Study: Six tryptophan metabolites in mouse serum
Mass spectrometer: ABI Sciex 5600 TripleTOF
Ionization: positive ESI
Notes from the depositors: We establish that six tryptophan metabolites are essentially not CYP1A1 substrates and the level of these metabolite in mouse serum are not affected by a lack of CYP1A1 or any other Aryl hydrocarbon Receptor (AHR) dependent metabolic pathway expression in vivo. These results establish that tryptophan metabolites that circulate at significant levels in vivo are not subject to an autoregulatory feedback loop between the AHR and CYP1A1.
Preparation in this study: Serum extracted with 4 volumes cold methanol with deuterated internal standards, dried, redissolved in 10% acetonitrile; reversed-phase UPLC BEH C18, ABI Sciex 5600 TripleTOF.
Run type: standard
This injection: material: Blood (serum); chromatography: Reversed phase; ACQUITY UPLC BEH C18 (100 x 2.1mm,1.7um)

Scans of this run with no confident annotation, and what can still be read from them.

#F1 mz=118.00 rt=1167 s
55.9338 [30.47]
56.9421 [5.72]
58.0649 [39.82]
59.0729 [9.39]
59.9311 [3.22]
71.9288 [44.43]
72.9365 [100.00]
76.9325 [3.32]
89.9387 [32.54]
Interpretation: Likely inorganic or metal-containing ion.

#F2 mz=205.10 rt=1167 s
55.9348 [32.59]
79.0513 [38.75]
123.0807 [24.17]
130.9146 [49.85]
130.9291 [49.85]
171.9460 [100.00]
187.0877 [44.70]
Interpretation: Likely inorganic or metal-containing ion. This scan alone may not settle the call.

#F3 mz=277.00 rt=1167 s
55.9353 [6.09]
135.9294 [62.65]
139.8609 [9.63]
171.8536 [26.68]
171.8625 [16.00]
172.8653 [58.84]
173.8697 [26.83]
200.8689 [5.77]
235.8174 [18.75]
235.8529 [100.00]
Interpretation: Likely inorganic or metal-containing ion.
